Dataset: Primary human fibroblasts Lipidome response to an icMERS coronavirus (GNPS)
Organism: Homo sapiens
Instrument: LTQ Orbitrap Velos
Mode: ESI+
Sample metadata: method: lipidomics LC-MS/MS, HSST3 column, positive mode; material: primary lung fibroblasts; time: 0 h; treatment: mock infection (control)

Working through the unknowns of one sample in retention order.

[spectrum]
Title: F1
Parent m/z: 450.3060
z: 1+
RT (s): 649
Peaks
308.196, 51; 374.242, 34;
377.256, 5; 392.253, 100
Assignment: No formula scored well. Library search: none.

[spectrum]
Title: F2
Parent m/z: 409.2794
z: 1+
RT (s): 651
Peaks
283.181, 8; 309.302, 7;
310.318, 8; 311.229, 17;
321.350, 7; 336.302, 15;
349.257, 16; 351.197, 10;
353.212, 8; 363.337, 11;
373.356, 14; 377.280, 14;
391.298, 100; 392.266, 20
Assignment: Ion formula probably C21H37N4O4+. This ion alone may not settle the call. Much of the strong signal is not assigned to this ion.

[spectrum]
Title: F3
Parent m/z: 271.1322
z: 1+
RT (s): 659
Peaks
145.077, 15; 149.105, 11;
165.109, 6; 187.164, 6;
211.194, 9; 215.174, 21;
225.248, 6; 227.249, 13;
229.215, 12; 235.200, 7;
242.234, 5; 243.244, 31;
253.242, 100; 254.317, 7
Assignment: The ion is C17H19O3+. A better scan would help confirm this. Much of the strong signal is not assigned to this ion.

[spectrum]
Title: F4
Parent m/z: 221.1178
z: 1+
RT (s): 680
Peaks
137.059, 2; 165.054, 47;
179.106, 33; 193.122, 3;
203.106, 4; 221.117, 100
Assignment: C13H17O3+; most likely C13H16O3 as [M+H]+. No structure assigned. Confidence 0.80.
Annotated peaks: 137.059 C8H9O2+; 165.054 C9H9O3+; 179.106 C11H15O2+; 193.122 C12H17O2+; 203.106 C13H15O2+; 221.117 precursor

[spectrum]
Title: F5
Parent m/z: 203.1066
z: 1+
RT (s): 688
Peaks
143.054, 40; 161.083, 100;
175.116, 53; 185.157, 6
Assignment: The ion is C13H15O2+. A better scan would help confirm this. Much of the strong signal is not assigned to this ion.

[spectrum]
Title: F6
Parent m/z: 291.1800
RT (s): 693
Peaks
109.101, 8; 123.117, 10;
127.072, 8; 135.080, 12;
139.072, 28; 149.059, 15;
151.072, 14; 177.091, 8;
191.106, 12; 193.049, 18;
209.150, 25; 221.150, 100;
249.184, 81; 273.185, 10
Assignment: Fragments with one fitting formula: 123.117 C9H15+, 109.101 C8H13+. No formula scored well. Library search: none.

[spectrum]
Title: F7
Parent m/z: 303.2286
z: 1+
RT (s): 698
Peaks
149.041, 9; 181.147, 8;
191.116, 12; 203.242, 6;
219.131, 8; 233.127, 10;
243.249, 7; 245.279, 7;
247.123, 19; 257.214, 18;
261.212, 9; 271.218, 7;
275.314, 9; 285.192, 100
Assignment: Ion formula probably C18H32NaO2+. This ion alone may not settle the call. Much of the strong signal is not assigned to this ion.

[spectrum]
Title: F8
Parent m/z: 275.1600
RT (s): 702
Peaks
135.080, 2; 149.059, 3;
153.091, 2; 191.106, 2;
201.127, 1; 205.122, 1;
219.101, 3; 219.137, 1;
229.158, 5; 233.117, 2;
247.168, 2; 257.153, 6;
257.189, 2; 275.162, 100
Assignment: No formula scored well. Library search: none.

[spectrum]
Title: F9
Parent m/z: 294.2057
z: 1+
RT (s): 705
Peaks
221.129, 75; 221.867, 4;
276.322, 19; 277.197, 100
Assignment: Ion formula probably C17H28NO3+. A better scan would help confirm this. Much of the strong signal is not assigned to this ion.

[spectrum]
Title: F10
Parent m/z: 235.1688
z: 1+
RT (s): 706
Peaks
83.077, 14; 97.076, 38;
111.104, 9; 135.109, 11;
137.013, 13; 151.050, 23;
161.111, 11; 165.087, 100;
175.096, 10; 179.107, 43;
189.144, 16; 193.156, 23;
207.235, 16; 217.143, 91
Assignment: Ion formula probably C15H23O2+. Much of the strong signal is not assigned to this ion.

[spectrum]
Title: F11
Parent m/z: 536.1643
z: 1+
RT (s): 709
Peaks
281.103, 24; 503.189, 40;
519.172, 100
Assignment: Reads as siloxane background ion. A better scan would help confirm this. Confidence 0.93.

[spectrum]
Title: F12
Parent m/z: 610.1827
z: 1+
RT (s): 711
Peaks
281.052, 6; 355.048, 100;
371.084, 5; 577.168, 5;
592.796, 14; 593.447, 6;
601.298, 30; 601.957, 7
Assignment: Reads as siloxane background ion. A better scan would help confirm this. Confidence 0.93.

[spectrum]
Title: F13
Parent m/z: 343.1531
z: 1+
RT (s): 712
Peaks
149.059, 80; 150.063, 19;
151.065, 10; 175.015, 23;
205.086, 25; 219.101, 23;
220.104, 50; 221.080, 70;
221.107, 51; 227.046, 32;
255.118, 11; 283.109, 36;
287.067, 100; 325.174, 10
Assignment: Likely calcium adduct ion: CaC14H27N2O5+. Confidence 0.51.

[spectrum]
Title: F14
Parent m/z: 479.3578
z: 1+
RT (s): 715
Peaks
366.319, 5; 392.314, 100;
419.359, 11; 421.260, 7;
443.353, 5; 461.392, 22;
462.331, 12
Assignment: Ion formula probably C26H47N4O4+. Confidence 0.57.
Annotated peaks: 392.314 C24H42NO3+; 462.331 C26H44N3O4+

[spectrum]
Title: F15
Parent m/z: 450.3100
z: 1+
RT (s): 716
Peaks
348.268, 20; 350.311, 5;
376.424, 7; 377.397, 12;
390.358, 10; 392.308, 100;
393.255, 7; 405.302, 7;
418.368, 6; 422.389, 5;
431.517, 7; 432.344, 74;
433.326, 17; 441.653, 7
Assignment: Ion formula probably C28H40N3O2+.
